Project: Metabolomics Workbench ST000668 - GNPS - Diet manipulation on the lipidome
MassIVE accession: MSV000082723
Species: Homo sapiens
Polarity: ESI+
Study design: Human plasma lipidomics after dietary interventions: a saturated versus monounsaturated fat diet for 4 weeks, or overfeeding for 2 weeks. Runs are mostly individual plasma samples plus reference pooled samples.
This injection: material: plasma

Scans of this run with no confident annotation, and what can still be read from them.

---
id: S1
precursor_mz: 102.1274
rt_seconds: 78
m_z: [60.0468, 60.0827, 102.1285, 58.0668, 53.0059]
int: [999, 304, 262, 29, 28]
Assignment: Ion formula probably C6H16N+. Much of the strong signal is not assigned to this ion.

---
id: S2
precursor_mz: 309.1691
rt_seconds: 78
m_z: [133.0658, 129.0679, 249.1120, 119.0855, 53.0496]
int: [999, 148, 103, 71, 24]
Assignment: Ion formula probably C17H25O5+. This scan alone may not settle the call.

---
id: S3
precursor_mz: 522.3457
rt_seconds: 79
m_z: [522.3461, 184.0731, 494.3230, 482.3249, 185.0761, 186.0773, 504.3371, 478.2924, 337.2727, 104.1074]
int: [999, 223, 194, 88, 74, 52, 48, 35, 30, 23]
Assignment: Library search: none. No confident formula. Losses from the precursor: H2O to 504.3371. By mass alone: 104.1074 C5H14NO+.

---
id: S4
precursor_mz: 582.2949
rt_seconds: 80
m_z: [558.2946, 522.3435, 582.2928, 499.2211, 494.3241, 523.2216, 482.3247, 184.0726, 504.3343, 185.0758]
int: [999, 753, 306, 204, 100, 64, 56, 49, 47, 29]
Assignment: Ion formula probably C28H50KNO7P+. Another ion of the same compound would help confirm this.

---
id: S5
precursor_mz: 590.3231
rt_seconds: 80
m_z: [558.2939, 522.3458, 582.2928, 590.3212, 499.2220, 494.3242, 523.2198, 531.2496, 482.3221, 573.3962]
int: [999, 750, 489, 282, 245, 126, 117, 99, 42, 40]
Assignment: Ion formula probably C30H50NNaO7P+. This scan alone may not settle the call.

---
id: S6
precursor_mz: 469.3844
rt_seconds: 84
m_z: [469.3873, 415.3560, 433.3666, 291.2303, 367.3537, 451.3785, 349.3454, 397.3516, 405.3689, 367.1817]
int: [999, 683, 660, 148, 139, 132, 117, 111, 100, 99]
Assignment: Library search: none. No confident formula. Losses from the precursor: CH2O2 + H2O to 405.3689.

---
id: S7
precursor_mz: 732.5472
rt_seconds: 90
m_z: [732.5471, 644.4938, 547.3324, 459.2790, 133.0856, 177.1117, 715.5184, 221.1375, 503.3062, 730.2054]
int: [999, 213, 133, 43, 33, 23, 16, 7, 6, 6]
annotation: ["precursor", null, "C24H51O13+", "C20H43O11+", "C6H13O3+", "C8H17O4+", "C36H75O13+", null, null, null]
Assignment: Ion formula probably C36H78NO13+.

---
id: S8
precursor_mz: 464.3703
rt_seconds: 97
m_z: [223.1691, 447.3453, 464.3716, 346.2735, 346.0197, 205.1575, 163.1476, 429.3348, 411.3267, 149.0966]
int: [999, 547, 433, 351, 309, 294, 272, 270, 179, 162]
annotation: ["C14H23O2+", "C28H47O4+", "precursor", "C22H36NO2+", null, "C14H21O+", "C12H19+", "C28H45O3+", "C28H43O2+", "C10H13O+"]
Assignment: Ion formula probably C28H50NO4+.

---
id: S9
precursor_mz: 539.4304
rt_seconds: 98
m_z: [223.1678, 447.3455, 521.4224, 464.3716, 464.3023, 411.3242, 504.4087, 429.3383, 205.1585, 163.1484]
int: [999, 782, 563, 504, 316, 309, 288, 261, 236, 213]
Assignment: Ion formula probably C32H59O6+. This scan alone may not settle the call. Much of the strong signal is not assigned to this ion.

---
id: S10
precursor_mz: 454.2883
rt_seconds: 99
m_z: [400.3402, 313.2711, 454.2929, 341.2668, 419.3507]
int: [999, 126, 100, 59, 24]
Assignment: Ion formula probably C21H45NO7P+. Much of the strong signal is not assigned to this ion.

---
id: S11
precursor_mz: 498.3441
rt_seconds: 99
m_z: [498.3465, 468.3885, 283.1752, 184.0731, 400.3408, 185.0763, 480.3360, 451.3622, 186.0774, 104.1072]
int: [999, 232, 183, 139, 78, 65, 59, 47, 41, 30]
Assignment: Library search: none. No confident formula. Losses from the precursor: H2O to 480.3360. By mass alone: 104.1072 C5H14NO+.

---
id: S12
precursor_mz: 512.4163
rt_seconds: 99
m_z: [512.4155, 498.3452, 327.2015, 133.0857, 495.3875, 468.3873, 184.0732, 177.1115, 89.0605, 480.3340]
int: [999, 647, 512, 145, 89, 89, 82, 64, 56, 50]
annotation: ["precursor", null, "C14H31O8+", "C6H13O3+", "C26H55O8+", null, "C9H12O4+•", "C8H17O4+", "C4H9O2+", null]
Assignment: Ion C26H58NO8+, likely [M+NH4]+ of C26H54O8; structure open. Likely class: Organooxygen compounds.
Chance of each structure for C26H54O8 [M+NH4]+: Dodecylheptaglycol, CCCCCCCCCCCCOCCOCCOCCOCCOCCOCCOCCO (0.17); CCCCCCCCCCC(C)OCCOCCOCCOCCOCCOCCOCCO (in silico) (0.06); CCCCCCCC(CCCC)OCCOCCOCCOCCOCCOCCOCCO (0.05); other (0.72)

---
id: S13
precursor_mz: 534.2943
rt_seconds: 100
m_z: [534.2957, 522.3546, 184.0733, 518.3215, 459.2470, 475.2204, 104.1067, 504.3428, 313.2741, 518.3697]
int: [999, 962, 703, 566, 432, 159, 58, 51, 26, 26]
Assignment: Ion formula probably C24H50KNO7P+.

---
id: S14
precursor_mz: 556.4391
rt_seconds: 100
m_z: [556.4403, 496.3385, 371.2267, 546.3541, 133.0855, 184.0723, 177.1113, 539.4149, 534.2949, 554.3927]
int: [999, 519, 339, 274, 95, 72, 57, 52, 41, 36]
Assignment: Ion formula C28H62NO9+; adduct and structure open.

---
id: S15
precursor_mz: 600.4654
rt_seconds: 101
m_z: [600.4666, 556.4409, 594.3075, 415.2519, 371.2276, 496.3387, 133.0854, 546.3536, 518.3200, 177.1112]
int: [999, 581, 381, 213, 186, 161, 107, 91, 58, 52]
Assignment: Ion formula C30H66NO10+; adduct and structure open.

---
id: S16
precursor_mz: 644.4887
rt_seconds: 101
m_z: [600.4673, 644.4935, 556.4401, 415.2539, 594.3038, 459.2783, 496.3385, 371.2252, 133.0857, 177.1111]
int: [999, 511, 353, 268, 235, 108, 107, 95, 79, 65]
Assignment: Ion formula probably C32H70NO11+. This scan alone may not settle the call.

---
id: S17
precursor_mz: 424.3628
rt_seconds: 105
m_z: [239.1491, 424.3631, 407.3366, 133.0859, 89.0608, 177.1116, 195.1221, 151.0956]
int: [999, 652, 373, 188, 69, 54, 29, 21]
annotation: ["C10H23O6+", "precursor", "C22H47O6+", null, null, null, null, null]
Assignment: Likely Laureth-5, CCCCCCCCCCCCOCCOCCOCCOCCOCCO or a close isomer (C22H46O6, [M+NH4]+). Likely class: Organooxygen compounds.
Chance of each structure for C22H46O6 [M+NH4]+: Laureth-5, CCCCCCCCCCCCOCCOCCOCCOCCOCCO (0.78); CCCCCCCCCCC(C)OCCOCCOCCOCCOCCO (0.04); other (0.18)

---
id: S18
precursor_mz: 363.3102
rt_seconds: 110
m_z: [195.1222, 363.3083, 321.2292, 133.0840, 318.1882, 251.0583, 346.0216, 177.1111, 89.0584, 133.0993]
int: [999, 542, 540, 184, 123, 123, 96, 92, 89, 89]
annotation: ["C8H19O5+", "precursor", null, null, null, null, null, null, null, null]
Assignment: Tentatively 3,6,9,12-Tetraoxatetracosan-1-ol, CCCCCCCCCCCCOCCOCCOCCOCCO or a related isomer (C20H42O5, [M+H]+). Likely class: Organooxygen compounds. This scan alone may not settle the call.
Chance of each structure for C20H42O5 [M+H]+: 3,6,9,12-Tetraoxatetracosan-1-ol, CCCCCCCCCCCCOCCOCCOCCOCCO (0.26); other (0.74)

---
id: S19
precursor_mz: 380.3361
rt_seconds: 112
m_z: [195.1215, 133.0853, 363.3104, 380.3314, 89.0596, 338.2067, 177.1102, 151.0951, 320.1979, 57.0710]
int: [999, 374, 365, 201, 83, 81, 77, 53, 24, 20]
annotation: ["C8H19O5+", null, "C20H43O5+", null, null, null, null, null, null, null]
Assignment: Likely 3,6,9,12-Tetraoxatetracosan-1-ol, CCCCCCCCCCCCOCCOCCOCCOCCO or a close isomer (C20H42O5, [M+NH4]+). Likely class: Organooxygen compounds.
Chance of each structure for C20H42O5 [M+NH4]+: 3,6,9,12-Tetraoxatetracosan-1-ol, CCCCCCCCCCCCOCCOCCOCCOCCO (0.78); 2-[2-[2-[2-(3-methylundecoxy)ethoxy]ethoxy]ethoxy]ethanol, CCCCCCCCC(C)CCOCCOCCOCCOCCO (0.04); other (0.18)

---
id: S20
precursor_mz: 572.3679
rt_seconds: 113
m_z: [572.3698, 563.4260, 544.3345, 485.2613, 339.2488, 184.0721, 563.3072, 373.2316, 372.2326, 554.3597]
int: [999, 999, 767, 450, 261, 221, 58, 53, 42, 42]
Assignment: Ion formula probably C30H55NO7P+. This scan alone may not settle the call.

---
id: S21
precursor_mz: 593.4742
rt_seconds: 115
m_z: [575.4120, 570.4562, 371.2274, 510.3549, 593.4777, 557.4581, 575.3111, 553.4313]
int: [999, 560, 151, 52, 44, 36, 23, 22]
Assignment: Ion formula probably C36H65O6+. This scan alone may not settle the call. Much of the strong signal is not assigned to this ion.

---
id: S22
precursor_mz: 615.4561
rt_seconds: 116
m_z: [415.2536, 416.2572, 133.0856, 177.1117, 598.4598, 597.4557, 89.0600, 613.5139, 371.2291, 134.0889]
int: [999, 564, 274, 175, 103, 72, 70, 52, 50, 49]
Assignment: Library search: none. Ranked ion formulas (unconfirmed): C33H63N2O8+ (score 0.10, explains 63%). By mass alone: 89.0600 C4H9O2+.

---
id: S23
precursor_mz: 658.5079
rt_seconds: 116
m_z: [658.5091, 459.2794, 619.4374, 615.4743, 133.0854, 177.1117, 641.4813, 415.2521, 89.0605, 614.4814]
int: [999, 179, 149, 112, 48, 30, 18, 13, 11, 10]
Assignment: Ion formula probably C33H72NO11+. This scan alone may not settle the call.

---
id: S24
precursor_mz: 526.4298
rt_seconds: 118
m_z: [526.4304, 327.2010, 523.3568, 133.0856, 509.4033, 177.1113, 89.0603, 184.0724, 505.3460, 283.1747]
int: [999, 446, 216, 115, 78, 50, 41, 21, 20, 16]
annotation: ["precursor", "C14H31O8+", null, null, "C27H57O8+", null, null, null, null, null]
Assignment: Ion C27H60NO8+, likely [M+NH4]+ of C27H56O8; structure open. Likely class: Organooxygen compounds.

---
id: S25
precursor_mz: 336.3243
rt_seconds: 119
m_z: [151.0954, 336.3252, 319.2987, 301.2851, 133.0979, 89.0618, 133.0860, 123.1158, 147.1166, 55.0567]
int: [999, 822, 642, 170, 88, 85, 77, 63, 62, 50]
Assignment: Ion formula probably C22H42NO+. This scan alone may not settle the call.

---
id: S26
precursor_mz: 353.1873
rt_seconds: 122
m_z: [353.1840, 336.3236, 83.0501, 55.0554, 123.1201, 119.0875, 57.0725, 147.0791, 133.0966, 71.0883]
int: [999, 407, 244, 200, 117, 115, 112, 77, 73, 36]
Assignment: Ion formula probably C21H25N2O3+. This scan alone may not settle the call.

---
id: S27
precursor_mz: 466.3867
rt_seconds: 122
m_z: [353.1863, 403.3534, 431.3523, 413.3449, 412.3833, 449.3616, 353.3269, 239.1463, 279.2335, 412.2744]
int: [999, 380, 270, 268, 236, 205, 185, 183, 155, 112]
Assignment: Ion formula probably C28H52NO4+. This scan alone may not settle the call.

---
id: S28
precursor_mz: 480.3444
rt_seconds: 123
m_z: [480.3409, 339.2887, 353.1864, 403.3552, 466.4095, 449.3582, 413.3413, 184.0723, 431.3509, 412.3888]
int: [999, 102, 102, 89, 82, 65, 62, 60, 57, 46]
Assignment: Tentatively the lipid LPC O-16:1 (C24H50NO6P, [M+H]+).

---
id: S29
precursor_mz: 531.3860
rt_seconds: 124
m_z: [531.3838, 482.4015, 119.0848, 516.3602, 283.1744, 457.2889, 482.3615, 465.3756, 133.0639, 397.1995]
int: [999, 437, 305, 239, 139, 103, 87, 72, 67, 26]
annotation: ["precursor", null, "C9H11+", null, "C12H27O7+", null, null, "C25H53O7+", "C9H9O+", null]
Assignment: Ion C27H56NaO8+, likely [M+Na]+ of C27H56O8; structure open. Another ion of the same compound would help confirm this.

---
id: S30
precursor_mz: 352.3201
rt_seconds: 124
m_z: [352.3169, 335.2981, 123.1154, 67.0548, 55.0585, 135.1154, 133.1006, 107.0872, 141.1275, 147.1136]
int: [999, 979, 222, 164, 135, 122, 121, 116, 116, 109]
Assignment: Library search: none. No confident formula. By mass alone: 141.1275 C9H17O+, 133.1006 C10H13+, 67.0548 C5H7+.
